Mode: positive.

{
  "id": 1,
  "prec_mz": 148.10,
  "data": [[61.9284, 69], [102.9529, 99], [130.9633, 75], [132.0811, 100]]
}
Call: Reads as inorganic or metal-containing ion. A better scan would help confirm this. Retention 13.7 min.

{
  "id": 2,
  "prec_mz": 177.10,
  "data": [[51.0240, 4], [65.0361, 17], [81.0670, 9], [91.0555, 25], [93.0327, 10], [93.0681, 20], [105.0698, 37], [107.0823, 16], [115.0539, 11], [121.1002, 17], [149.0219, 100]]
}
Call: Small ions: 115.0539 C9H7+. Retention 13.7 min.

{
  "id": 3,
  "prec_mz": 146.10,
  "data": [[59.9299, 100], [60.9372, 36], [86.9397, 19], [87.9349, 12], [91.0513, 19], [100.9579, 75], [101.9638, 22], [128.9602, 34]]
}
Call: Reads as inorganic or metal-containing ion. Retention 13.7 min.

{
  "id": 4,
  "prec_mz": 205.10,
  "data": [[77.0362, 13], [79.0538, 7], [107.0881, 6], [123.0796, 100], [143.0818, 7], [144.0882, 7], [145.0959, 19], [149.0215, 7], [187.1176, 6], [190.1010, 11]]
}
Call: Small ions: 143.0818 C6H11N2O2+, 79.0538 C6H7+. Retention 13.7 min.

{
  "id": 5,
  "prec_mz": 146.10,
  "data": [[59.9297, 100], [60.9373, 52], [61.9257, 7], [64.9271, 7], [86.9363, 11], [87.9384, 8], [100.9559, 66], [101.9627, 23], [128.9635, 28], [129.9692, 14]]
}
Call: Reads as inorganic or metal-containing ion. Retention 13.7 min.

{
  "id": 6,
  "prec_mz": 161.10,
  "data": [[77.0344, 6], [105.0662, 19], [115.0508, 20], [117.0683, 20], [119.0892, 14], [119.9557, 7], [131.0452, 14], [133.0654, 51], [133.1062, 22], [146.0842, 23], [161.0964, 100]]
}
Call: No annotation. Retention 13.7 min.

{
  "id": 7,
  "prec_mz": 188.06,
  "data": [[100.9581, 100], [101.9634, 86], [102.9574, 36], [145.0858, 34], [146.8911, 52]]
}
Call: Reads as inorganic or metal-containing ion. A better scan would help confirm this. Retention 13.7 min.

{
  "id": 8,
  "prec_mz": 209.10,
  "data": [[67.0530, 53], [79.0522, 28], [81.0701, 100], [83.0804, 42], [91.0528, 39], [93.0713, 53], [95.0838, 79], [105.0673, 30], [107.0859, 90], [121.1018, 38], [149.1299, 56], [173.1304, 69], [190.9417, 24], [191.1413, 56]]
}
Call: Reads as inorganic or metal-containing ion. A better scan would help confirm this. Retention 13.7 min.

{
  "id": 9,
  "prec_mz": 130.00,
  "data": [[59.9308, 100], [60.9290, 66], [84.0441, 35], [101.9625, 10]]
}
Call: Reads as inorganic or metal-containing ion. A better scan would help confirm this. Retention 13.7 min.

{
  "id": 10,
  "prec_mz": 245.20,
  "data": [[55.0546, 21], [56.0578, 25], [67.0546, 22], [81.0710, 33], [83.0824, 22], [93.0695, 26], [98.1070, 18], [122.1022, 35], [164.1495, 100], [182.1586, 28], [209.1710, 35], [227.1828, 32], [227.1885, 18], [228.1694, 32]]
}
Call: Reads as inorganic or metal-containing ion. A better scan would help confirm this. Retention 13.7 min.

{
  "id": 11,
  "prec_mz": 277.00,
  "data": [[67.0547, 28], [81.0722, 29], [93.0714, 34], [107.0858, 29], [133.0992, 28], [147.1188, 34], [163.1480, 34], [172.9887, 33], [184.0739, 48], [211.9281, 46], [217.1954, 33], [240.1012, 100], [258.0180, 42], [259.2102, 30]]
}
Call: Small ions: 67.0547 C5H7+. Retention 13.7 min.

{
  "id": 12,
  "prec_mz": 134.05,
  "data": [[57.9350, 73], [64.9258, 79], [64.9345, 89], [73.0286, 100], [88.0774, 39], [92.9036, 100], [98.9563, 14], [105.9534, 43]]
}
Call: Reads as inorganic or metal-containing ion. A better scan would help confirm this. Retention 13.7 min.

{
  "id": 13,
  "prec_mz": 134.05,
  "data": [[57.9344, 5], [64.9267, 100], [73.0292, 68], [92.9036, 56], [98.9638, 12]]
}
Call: Reads as inorganic or metal-containing ion. A better scan would help confirm this. Retention 13.7 min.

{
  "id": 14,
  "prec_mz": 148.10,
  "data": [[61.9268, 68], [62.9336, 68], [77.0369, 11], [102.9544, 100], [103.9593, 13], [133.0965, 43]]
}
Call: Reads as inorganic or metal-containing ion. Retention 13.7 min.

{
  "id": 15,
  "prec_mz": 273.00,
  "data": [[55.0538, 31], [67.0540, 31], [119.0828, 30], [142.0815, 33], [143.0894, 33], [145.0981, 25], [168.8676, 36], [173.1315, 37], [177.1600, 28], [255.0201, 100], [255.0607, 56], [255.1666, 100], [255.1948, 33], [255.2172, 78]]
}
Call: Reads as inorganic or metal-containing ion. A better scan would help confirm this. Retention 13.7 min.

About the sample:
Sample origin: Mus musculus
Instrument: ABI Sciex 5600 TripleTOF
Study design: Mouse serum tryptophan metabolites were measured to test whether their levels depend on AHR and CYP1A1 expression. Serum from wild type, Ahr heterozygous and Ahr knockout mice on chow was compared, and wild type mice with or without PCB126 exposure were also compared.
Treatment: none (chow diet)
Material: serum
Genotype: wild type
Sample: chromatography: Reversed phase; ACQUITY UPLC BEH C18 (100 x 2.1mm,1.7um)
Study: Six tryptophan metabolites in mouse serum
